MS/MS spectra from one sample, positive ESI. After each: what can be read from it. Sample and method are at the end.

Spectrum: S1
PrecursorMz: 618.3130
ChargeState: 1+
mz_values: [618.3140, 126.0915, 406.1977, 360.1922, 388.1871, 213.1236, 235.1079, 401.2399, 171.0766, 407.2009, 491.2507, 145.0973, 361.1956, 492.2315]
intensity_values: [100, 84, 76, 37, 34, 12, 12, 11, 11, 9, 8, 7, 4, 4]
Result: Candidate ion formulas, none certain: C30H44N5O9+ 0.33. Fragments with one fitting formula: 171.0766 C7H11N2O3+, 145.0973 C6H13N2O2+, 126.0915 C7H12NO+. tR 4.8 min.

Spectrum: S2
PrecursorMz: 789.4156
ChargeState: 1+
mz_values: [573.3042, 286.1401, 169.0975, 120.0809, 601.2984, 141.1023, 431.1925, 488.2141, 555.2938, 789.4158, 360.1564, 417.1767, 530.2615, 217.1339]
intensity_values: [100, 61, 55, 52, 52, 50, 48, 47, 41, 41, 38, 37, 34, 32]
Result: Tentative composition C37H57N8O11+. Estimated probability 0.65. tR 3.6 min.
Peak formulas, by exact mass: 120.0809: C8H10N+; 141.1023: C7H13N2O+; 169.0975: C8H13N2O2+; 217.1339: C13H17N2O+; 286.1401: C12H20N3O5+; 601.2984: C29H41N6O8+ loss of C8H16N2O3; 789.4158: C37H57N8O11+ (precursor)

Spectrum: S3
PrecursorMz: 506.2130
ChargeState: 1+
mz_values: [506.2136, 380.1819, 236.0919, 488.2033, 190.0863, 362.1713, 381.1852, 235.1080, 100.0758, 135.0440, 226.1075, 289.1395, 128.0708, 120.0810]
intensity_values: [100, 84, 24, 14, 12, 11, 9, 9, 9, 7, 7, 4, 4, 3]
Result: Ion C24H32N3O9+, likely [M+H]+ of C24H31N3O9; structure open. A better scan would help confirm this. Estimated probability 0.72. tR 4.6 min.
Peak formulas, by exact mass: 100.0758: C5H10NO+; 120.0810: C8H10N+; 128.0708: C6H10NO2+; 135.0440: C8H7O2+; 190.0863: C11H12NO2+; 226.1075: C11H16NO4+; 235.1080: C12H15N2O3+; 236.0919: C12H14NO4+; 289.1395: C12H21N2O6+; 362.1713: C18H24N3O5+ loss of C6H8O4; 380.1819: C18H26N3O6+ loss of C6H6O3; 488.2033: C24H30N3O8+ loss of H2O; 506.2136: C24H32N3O9+ (precursor)

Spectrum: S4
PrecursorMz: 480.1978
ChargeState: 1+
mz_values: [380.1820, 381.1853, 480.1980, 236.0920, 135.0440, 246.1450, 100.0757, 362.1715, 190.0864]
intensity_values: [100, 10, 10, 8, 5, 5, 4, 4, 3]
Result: Candidate ion formulas, none certain: C22H30N3O9+ 0.70; C23H34N3O4S2+ 0.13. If right, neutral C22H29N3O9, [M+H]+. If C22H30N3O9+: fragment formulas: 380.1820 C18H26N3O6+, 246.1450 C10H20N3O4+, 236.0920 C12H14NO4+, 135.0440 C8H7O2+. tR 4.4 min.

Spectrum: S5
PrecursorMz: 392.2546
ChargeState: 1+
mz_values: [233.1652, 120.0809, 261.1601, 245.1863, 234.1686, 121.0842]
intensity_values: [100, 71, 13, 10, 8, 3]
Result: [M+H]+ of C21H33N3O4; a weak lead is Phe-Leu-Leu, CC(C)CC(NC(=O)C(CC(C)C)NC(=O)C(N)Cc1ccccc1)C(=O)O or something close to it. Likely class: Polypeptides. Estimated probability 0.53. tR 4.0 min.
Candidates for C21H33N3O4 [M+H]+, with the chance of each: Phe-Leu-Leu, CC(C)CC(NC(=O)C(CC(C)C)NC(=O)C(N)Cc1ccccc1)C(=O)O 0.34; Phe-Leu-Ile, CCC(C)C(NC(=O)C(CC(C)C)NC(=O)C(N)Cc1ccccc1)C(=O)O 0.14; Phe-Ile-Leu, CCC(C)C(NC(=O)C(N)Cc1ccccc1)C(=O)NC(CC(C)C)C(=O)O 0.08; Phe-Ile-Ile, CCC(C)C(NC(=O)C(NC(=O)C(N)Cc1ccccc1)C(C)CC)C(=O)O 0.05; none of these 0.39
Peak formulas, by exact mass: 120.0809: C8H10N+; 233.1652: C14H21N2O+ loss of C7H13NO3; 245.1863: C12H25N2O3+ loss of C9H9NO; 261.1601: C15H21N2O2+ loss of C6H13NO2

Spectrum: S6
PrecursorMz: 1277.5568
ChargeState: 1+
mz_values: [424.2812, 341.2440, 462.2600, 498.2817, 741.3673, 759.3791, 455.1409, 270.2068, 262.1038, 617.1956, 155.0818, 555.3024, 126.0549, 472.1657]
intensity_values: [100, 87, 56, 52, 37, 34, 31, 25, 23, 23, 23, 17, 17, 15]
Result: Fragments with one fitting formula: 155.0818 C7H11N2O2+, 126.0549 C6H8NO2+. tR 4.8 min.

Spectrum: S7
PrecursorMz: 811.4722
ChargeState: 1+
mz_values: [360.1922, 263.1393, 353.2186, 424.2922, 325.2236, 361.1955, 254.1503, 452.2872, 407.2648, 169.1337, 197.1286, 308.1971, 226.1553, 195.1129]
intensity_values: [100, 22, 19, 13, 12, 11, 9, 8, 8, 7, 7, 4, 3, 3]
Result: Tentative composition C41H63N8O9+. Estimated probability 0.76. tR 3.7 min.
Peak formulas, by exact mass: 169.1337: C9H17N2O+; 197.1286: C10H17N2O2+; 254.1503: C12H20N3O3+; 263.1393: C14H19N2O3+; 308.1971: C16H26N3O3+

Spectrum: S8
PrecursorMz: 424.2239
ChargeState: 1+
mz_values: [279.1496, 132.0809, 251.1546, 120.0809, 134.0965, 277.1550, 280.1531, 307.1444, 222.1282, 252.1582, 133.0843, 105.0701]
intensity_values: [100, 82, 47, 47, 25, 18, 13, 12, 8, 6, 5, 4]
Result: Ion C24H30N3O4+, likely [M+H]+ of C24H29N3O4; structure open. Likely class: Carboxylic acids and derivatives. Estimated probability 0.85. tR 4.3 min.
Peak formulas, by exact mass: 120.0809: C8H10N+; 132.0809: C9H10N+; 134.0965: C9H12N+; 222.1282: C16H16N+; 251.1546: C17H19N2+ loss of C7H11NO4; 277.1550: C15H21N2O3+ loss of C9H9NO; 279.1496: C18H19N2O+ loss of C6H11NO3; 307.1444: C19H19N2O2+ loss of C5H11NO2

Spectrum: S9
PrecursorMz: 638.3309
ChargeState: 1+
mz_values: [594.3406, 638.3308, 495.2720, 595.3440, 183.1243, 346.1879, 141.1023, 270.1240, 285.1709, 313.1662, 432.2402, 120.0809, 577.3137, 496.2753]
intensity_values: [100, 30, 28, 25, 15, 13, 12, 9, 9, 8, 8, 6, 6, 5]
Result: Tentative composition C32H44N7O7+. Estimated probability 0.69. tR 3.9 min.
Peak formulas, by exact mass: 120.0809: C8H10N+; 141.1023: C7H13N2O+; 183.1243: C8H15N4O+; 270.1240: C15H16N3O2+; 313.1662: C17H21N4O2+; 346.1879: C17H24N5O3+; 495.2720: C26H35N6O4+ loss of C6H9NO3; 577.3137: C31H41N6O5+ loss of CH3NO2; 594.3406: C31H44N7O5+ loss of CO2; 638.3308: C32H44N7O7+ (precursor)

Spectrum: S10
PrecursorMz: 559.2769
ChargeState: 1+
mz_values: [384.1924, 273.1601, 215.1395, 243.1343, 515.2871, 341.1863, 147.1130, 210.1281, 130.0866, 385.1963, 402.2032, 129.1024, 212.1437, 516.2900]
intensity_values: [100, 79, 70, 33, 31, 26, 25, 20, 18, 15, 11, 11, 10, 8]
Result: Candidate ion formulas, none certain: C28H39N4O8+ 0.19. Precursor loses CO2 to 515.2871. Fragments with one fitting formula: 147.1130 C6H15N2O2+, 130.0866 C6H12NO2+. tR 4.2 min.

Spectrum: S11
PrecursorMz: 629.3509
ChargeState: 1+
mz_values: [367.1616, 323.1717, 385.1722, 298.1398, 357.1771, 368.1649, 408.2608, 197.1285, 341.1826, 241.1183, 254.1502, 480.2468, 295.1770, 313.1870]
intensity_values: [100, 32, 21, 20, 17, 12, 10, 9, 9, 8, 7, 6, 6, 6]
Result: Tentative composition C28H49N6O10+. Estimated probability 0.65. tR 3.8 min.
Peak formulas, by exact mass: 197.1285: C10H17N2O2+; 241.1183: C11H17N2O4+; 254.1502: C12H20N3O3+; 295.1770: C14H23N4O3+; 298.1398: C13H20N3O5+; 323.1717: C15H23N4O4+; 341.1826: C15H25N4O5+; 385.1722: C16H25N4O7+; 480.2468: C22H34N5O7+ loss of C6H15NO3

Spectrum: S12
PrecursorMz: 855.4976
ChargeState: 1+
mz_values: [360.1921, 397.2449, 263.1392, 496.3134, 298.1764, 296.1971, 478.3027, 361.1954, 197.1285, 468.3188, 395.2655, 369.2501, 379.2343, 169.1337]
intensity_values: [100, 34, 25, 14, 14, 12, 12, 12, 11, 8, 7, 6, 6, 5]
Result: [M+H]+ of C43H66N8O10; a weak lead is CC(C)C(NC(=O)C(NC(=O)C1CCCN1C(=O)C(N)C(C)O)C(C)C)C(=O)NC(C(=O)N1CCCC1C(=O)N1CCCC1C(=O)NC(Cc1ccccc1)C(=O)O)C(C)C or something close to it. Likely class: Polypeptides. Estimated probability 0.63. tR 3.7 min.
Candidates for C43H66N8O10 [M+H]+, with the chance of each: CC(C)C(NC(=O)C(NC(=O)C1CCCN1C(=O)C(N)C(C)O)C(C)C)C(=O)NC(C(=O)N1CCCC1C(=O)N1CCCC1C(=O)NC(Cc1ccccc1)C(=O)O)C(C)C 0.63; none of these 0.37
Peak formulas, by exact mass: 169.1337: C9H17N2O+; 197.1285: C10H17N2O2+; 263.1392: C14H19N2O3+; 296.1971: C15H26N3O3+; 298.1764: C14H24N3O4+

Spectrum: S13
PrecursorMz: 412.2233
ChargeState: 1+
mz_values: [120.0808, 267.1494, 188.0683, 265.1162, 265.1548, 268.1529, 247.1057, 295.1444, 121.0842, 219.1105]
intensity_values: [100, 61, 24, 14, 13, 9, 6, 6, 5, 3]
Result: Likely Phe-Phe-Val, CC(C)C(NC(=O)C(Cc1ccccc1)NC(=O)C(N)Cc1ccccc1)C(=O)O or a close isomer (C23H29N3O4, [M+H]+). Likely class: Carboxylic acids and derivatives. Estimated probability 0.73. tR 3.8 min.
Candidates for C23H29N3O4 [M+H]+, with the chance of each: Phe-Phe-Val, CC(C)C(NC(=O)C(Cc1ccccc1)NC(=O)C(N)Cc1ccccc1)C(=O)O 0.73; none of these 0.27
Peak formulas, by exact mass: 120.0808: C8H10N+; 265.1548: C14H21N2O3+ loss of C9H9NO; 267.1494: C17H19N2O+ loss of C6H11NO3; 295.1444: C18H19N2O2+ loss of C5H11NO2

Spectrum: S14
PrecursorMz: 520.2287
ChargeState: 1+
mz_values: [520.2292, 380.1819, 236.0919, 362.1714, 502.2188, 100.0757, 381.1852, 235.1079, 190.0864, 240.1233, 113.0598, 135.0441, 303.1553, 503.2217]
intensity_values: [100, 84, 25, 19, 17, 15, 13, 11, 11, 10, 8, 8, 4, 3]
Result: Tentative composition C25H34N3O9+. A better scan would help confirm this. Estimated probability 0.61. tR 4.8 min.
Peak formulas, by exact mass: 100.0757: C5H10NO+; 113.0598: C6H9O2+; 135.0441: C8H7O2+; 190.0864: C11H12NO2+; 235.1079: C12H15N2O3+; 236.0919: C12H14NO4+; 240.1233: C12H18NO4+; 303.1553: C13H23N2O6+; 362.1714: C18H24N3O5+ loss of C7H10O4; 380.1819: C18H26N3O6+ loss of C7H8O3; 502.2188: C25H32N3O8+ loss of H2O; 520.2292: C25H34N3O9+ (precursor)

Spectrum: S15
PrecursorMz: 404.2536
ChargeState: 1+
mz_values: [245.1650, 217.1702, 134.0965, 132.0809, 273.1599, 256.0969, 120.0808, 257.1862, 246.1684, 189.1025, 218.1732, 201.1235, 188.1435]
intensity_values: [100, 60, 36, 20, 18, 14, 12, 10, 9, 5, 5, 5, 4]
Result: Ion C22H34N3O4+, likely [M+H]+ of C22H33N3O4; structure open. Likely class: Carboxylic acids and derivatives. Estimated probability 0.88. tR 4.5 min.
Peak formulas, by exact mass: 120.0808: C8H10N+; 132.0809: C9H10N+; 134.0965: C9H12N+; 189.1025: C11H13N2O+; 201.1235: C9H17N2O3+; 217.1702: C14H21N2+ loss of C8H13NO4; 245.1650: C15H21N2O+ loss of C7H13NO3; 257.1862: C13H25N2O3+ loss of C9H9NO; 273.1599: C16H21N2O2+ loss of C6H13NO2

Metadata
Source: Mycobacterium sp. BK558
Instrument: Q Exactive
Study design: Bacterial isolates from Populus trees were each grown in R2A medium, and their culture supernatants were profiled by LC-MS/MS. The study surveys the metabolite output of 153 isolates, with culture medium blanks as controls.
Strain: Mycobacterium sp. BK558
Extract: methanol-water (1:1)
Medium: R2A
Method: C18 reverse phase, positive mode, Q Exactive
Material: culture supernatant
Study: Populus trees 153 microbial isolates
